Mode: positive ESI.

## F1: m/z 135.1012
strong (>30%): 73.065 [C4H9O+ (piece *CCOCC)]
medium (5-30%): 57.034 [C3H5O+ (C3H10O2 lost)] 59.050 [C3H7O+ (C3H8O2 lost)] 69.034 [C4H5O+ (C2H10O2 lost)] 89.060 [C4H9O2+ (C2H6O lost)] 107.049 107.086
weak (<5%): 71.050 74.068 79.054 91.055 95.050 117.091 135.101 [C6H15O3+ precursor]
-> [M+H]+ of C6H14O3, probably 2-(2-Ethoxyethoxy)ethanol, CCOCCOCCO. Confidence 0.77. Eluted at 2.4 min.
Possible structures for C6H14O3 [M+H]+ (probability): 2-(2-Ethoxyethoxy)ethanol, CCOCCOCCO, p=77%; not listed, p=23%

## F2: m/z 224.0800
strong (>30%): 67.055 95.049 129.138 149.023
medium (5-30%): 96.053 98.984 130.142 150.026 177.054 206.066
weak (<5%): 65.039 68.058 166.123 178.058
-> Low-mass fragments fit 95.049 C6H7O+, 67.055 C5H7+. Eluted at 2.4 min.

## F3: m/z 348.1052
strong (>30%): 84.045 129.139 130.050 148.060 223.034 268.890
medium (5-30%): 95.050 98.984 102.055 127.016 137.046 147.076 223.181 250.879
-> Low-mass fragments fit 147.076 C5H11N2O3+, 137.046 C5H5N4O+, 130.050 C5H8NO3+, 129.139 C7H17N2+, 102.055 C4H8NO2+, 95.050 C6H7O+, 84.045 C4H6NO+. Commonly read as 84.045 (glutamate or glutamine fragment), though other structures fit. Eluted at 2.5 min.

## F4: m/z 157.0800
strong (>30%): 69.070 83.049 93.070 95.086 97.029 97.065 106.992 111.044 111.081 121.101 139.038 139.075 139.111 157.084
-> Low-mass fragments fit 95.086 C7H11+, 93.070 C7H9+, 69.070 C5H9+. Eluted at 2.4 min.

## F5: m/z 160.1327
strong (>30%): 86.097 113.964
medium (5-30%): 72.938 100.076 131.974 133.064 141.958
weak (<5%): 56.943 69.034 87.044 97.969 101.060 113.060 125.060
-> Ion formula C8H18NO2+; adduct and structure open. Much of the strong signal is not assigned to this ion. Eluted at 2.5 min.

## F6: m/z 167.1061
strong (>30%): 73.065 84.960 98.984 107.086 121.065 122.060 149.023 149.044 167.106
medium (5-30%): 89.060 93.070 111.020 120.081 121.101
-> Mass differences fit CH2O2 to 121.101, C2H6O to 121.065, C2H4O2 to 107.086, C6H6 to 89.060. Low-mass fragments fit 122.060 C7H8NO+, 121.101 C9H13+, 121.065 C8H9O+, 120.081 C8H10N+, 107.086 C8H11+, 93.070 C7H9+, 89.060 C4H9O2+, 73.065 C4H9O+. Commonly read as 120.081 (phenylalanine immonium), 89.060 (polyethylene glycol unit), though other structures fit. Eluted at 2.7 min.

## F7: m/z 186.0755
strong (>30%): 69.034 [C4H5O+ (C4H7NO3 lost)] 84.045 [C4H6NO+ (C4H6O3 lost)] 87.044 [C4H7O2+ (C4H5NO2 lost)] 97.029 [C5H5O2+ (C3H7NO2 lost)] 113.964 114.055 [C5H8NO2+ (C3H4O2 lost)] 115.039 [C5H7O3+ (C3H5NO lost)] 125.023 [C6H5O3+ (C2H7NO lost)] 142.049 [C6H8NO3+ (C2H4O lost)] 142.086 [C7H12NO2+ (CO2 lost)] 170.913
medium (5-30%): 67.055 [C5H7+ (C3H5NO4 lost)] 71.050 [C4H7O+ (C4H5NO3 lost)] 111.044 [C6H7O2+ (C2H5NO2 lost)]
-> C8H12NO4+; most likely C8H11NO4 as [M+H]+. No structure assigned. Confidence 0.89. Eluted at 2.4 min.

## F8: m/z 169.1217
strong (>30%): 81.070 [C6H9+ (C4H8O2 lost)] 93.070 [C7H9+ (C3H8O2 lost)] 107.086 [C8H11+ (C2H6O2 lost)] 109.065 [C7H9O+ (C3H8O lost)] 109.101 [C8H13+ (C2H4O2 lost)] 123.080 [C8H11O+ (C2H6O lost)] 123.117 [C9H15+ (CH2O2 lost)] 133.101 [C10H13+ (2 H2O lost)] 152.070
medium (5-30%): 95.086 [C7H11+ (C3H6O2 lost)] 105.070 [C8H9+ (C2H8O2 lost)] 124.076 151.086 151.112 [C10H15O+ (H2O lost)]
-> C10H17O2+; most likely C10H16O2 as [M+H]+. No structure assigned. Confidence 0.93. Eluted at 2.4 min.

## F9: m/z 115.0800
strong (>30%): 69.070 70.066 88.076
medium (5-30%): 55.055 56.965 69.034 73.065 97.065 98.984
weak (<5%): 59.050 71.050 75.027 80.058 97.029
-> Unassigned. Eluted at 2.5 min.

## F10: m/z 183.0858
strong (>30%): 69.034 [C4H5O+ (C2H10O5 lost)] 104.107
medium (5-30%): 61.029 [C2H5O2+ (C4H10O4 lost)] 83.050 [C5H7O+ (CH8O5 lost)] 85.029 [C4H5O2+ (C2H10O4 lost)] 87.044 [C4H7O2+ (C2H8O4 lost)] 98.984 99.044 [C5H7O2+ (CH8O4 lost)] 105.034 111.044 [C6H7O2+ (H8O4 lost)] 113.964 129.055 [C6H9O3+ (3 H2O lost)] 141.958 147.065 [C6H11O4+ (2 H2O lost)]
-> [M+H]+ of C6H14O6; probably Mannitol, OCC(O)C(O)C(O)C(O)CO or a near isomer. Likely class: Organooxygen compounds. Confidence 0.87. Eluted at 2.5 min.
Possible structures for C6H14O6 [M+H]+ (probability): Mannitol, OCC(O)C(O)C(O)C(O)CO, p=87%; not listed, p=13%

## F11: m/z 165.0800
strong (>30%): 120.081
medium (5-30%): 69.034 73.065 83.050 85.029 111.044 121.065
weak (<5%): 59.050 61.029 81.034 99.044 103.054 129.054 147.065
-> Low-mass fragments fit 121.065 C8H9O+, 120.081 C8H10N+, 111.044 C6H7O2+, 73.065 C4H9O+. Commonly read as 120.081 (phenylalanine immonium), though other structures fit. Eluted at 2.5 min.

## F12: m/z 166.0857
strong (>30%): 120.081 [C8H10N+ phenylalanine immonium]
medium (5-30%): 59.050 [C3H7O+ (C6H5NO lost)] 69.034 [C4H5O+ (C5H7NO lost)] 73.065 [C4H9O+ (C5H3NO lost)] 84.960 87.044 [C4H7O2+ (C5H5N lost)] 93.070 [C7H9+ (piece *Cc1ccccc1)] 107.086 [C8H11+ (CHNO2 lost)] 121.065 [C8H9O+ (CH3NO lost)] 149.023 149.045 149.097 166.085 [C9H12NO2+ precursor]
weak (<5%): 95.086
-> [M+H]+ of C9H11NO2, probably Phenylalanine, NC(Cc1ccccc1)C(=O)O. Confidence 0.84. Eluted at 2.6 min.
Possible structures for C9H11NO2 [M+H]+ (probability): Phenylalanine, NC(Cc1ccccc1)C(=O)O, p=84%; not listed, p=16%

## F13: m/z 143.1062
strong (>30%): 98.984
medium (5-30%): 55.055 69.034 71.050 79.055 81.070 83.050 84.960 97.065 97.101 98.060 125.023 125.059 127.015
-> C8H15O2+; most likely C8H14O2 as [M+H]+. No structure assigned. Much of the strong signal is not assigned to this ion. Eluted at 2.5 min.

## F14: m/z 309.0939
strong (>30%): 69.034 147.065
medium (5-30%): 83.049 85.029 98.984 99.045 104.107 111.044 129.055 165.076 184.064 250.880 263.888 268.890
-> Low-mass fragments fit 129.055 C6H9O3+, 111.044 C6H7O2+, 104.107 C5H14NO+, 99.045 C5H7O2+, 85.029 C4H5O2+, 83.049 C5H7O+, 69.034 C4H5O+. Eluted at 2.5 min.

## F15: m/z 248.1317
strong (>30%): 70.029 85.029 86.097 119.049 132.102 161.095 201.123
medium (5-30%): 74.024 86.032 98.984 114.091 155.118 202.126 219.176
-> C10H19N2O5+; most likely C10H18N2O5 as [M+H]+. No structure assigned. What was isolated is the M+1 isotope of that ion. Confidence 0.87. Eluted at 2.7 min.

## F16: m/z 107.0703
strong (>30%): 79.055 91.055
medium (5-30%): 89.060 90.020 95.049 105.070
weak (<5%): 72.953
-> Ion formula C4H11O3+; adduct and structure open. A better scan would help confirm this. Much of the strong signal is not assigned to this ion. Eluted at 2.4 min.

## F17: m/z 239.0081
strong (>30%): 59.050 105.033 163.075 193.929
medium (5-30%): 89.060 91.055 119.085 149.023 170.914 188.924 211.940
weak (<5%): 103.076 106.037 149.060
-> Low-mass fragments fit 59.050 C3H7O+. Eluted at 2.6 min.

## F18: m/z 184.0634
strong (>30%): 69.034 [C4H5O+ (CH9NO3S lost)] 104.107 [C5H14NO+ (SO3 lost)] 184.063 [C5H14NO4S+ precursor]
medium (5-30%): 83.049 [C5H7O+ (H7NO3S lost)] 85.029 [C4H5O2+ (CH9NO2S lost)] 95.086 98.984 105.033 107.086 111.044
weak (<5%): 84.960 93.070 111.080 121.101
-> Tentatively choline sulfate, C[N+](C)(C)CCOS(=O)(=O)[O-] (C5H13NO4S, [M+H]+). Likely class: Organic sulfuric acids and derivatives. A better scan would help confirm this. Confidence 0.66. Eluted at 2.6 min.
Possible structures for C5H13NO4S [M+H]+ (probability): choline sulfate, C[N+](C)(C)CCOS(=O)(=O)[O-], p=66%; not listed, p=34%

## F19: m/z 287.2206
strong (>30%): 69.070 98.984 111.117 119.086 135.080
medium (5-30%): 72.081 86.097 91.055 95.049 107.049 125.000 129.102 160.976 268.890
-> Low-mass fragments fit 111.117 C8H15+, 86.097 C5H12N+, 69.070 C5H9+. Eluted at 2.5 min.

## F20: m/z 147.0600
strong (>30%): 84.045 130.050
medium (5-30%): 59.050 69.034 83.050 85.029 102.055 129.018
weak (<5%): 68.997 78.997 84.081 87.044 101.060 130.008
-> Low-mass fragments fit 84.045 C4H6NO+, 83.050 C5H7O+, 69.034 C4H5O+. Commonly read as 84.045 (glutamate or glutamine fragment), though other structures fit. Eluted at 2.6 min.

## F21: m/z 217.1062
strong (>30%): 69.070 84.081 98.984 111.044 111.117 127.015 155.070 173.080 217.106
medium (5-30%): 83.050 99.044 170.913 188.924 201.052
-> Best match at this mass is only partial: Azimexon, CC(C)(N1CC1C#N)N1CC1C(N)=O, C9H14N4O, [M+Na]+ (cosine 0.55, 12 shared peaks). Low-mass fragments fit 155.070 C8H11O3+, 111.117 C8H15+, 111.044 C6H7O2+, 99.044 C5H7O2+, 84.081 C5H10N+, 83.050 C5H7O+, 69.070 C5H9+. Commonly read as 84.081 (lysine or pipecolate immonium), though other structures fit. Eluted at 2.7 min.

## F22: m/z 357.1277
strong (>30%): 70.029 [C3H4NO+] 179.070 [C10H11O3+ (C5H10N2O5 lost)] 196.097 [C10H14NO3+ (C5H7NO5 lost)]
medium (5-30%): 98.984 115.039 [C5H7O3+] 160.123 161.096 [C11H13O+ (C4H8N2O7 lost)] 177.090 [C11H13O2+ (C4H8N2O6 lost)] 206.081 [C11H12NO3+ (C4H9NO5 lost)] 207.066 [C11H11O4+ (C4H10N2O4 lost)] 225.076 [C11H13O5+ (C4H8N2O3 lost)] 242.103 [C11H16NO5+ (C4H5NO3 lost)] 249.184 311.124 [C14H19N2O6+ (CH2O2 lost)]
-> Tentative composition C15H21N2O8+. Confidence 0.83. Eluted at 2.6 min.

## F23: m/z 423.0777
strong (>30%): 223.034 [C5H13NaO6P+]
medium (5-30%): 95.049 [C6H7O+] 129.138 223.180
weak (<5%): 67.055 98.984 115.037 206.067 224.038 354.979 361.239 365.847
-> Tentative composition C10H26NaO12P2+. This ion alone may not settle the call. Confidence 0.79. Eluted at 2.7 min.

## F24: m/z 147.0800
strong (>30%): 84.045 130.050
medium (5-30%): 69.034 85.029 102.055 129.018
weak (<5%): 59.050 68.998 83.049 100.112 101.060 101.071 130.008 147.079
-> Low-mass fragments fit 69.034 C4H5O+. Eluted at 2.5 min.

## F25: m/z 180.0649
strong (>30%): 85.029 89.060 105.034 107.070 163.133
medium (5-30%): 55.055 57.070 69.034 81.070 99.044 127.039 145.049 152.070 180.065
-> Mass differences fit CO to 152.070, C2H5NO2 to 105.034. Low-mass fragments fit 152.070 C8H10NO2+, 127.039 C6H7O3+, 99.044 C5H7O2+, 89.060 C4H9O2+, 85.029 C4H5O2+, 81.070 C6H9+, 69.034 C4H5O+, 57.070 C4H9+, 55.055 C4H7+. Commonly read as 89.060 (polyethylene glycol unit), though other structures fit. Eluted at 2.4 min.

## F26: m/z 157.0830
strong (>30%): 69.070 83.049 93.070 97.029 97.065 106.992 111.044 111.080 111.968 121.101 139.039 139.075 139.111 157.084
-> Low-mass fragments fit 111.044 C6H7O2+, 97.029 C5H5O2+, 83.049 C5H7O+. Eluted at 2.6 min.

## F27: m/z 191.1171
strong (>30%): 130.065 [C9H8N+ (C2H7NO lost)] 154.941
medium (5-30%): 59.050 [C3H7O+ (C8H8N2 lost)] 111.044 119.049 [C8H7O+ (C3H8N2 lost)] 132.081 [C9H10N+ (C2H5NO lost)] 136.931 172.952 174.092 [C11H12NO+ (NH3 lost)]
weak (<5%): 97.029 129.054 139.039 157.049 174.055
-> Tentative composition C11H15N2O+. A better scan would help confirm this. Confidence 0.82. Eluted at 2.6 min.
Possible structures for C11H14N2O [M+H]+ (probability): Tryptophanol, NC(CO)Cc1c[nH]c2ccccc12, p=11%; not listed, p=89%

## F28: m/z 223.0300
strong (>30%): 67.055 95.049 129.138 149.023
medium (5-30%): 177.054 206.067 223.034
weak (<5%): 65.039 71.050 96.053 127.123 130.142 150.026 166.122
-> Unknown. Eluted at 2.4 min.

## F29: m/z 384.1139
strong (>30%): 252.072
medium (5-30%): 98.984 127.015 184.063 234.062 [C9H8N5O3+ (C5H10O5 lost)] 253.075
weak (<5%): 104.107 162.077 184.096 187.025 201.052 206.067 252.844 257.008
-> Tentatively S-N6-succinyladenosine, O=C(O)CC(Nc1ncnc2c1ncn2C1OC(CO)C(O)C1O)C(=O)O (C14H17N5O8, [M+H]+). Likely class: Purine nucleosides. Confidence 0.68. Eluted at 2.6 min.
Possible structures for C14H17N5O8 [M+H]+ (probability): S-N6-succinyladenosine, O=C(O)CC(Nc1ncnc2c1ncn2C1OC(CO)C(O)C1O)C(=O)O, p=68%; not listed, p=32%

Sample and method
Listed for the study as a whole: Bacteria, Fungi
MS platform: Q Exactive Plus
Material: building material coupon swab
Setting: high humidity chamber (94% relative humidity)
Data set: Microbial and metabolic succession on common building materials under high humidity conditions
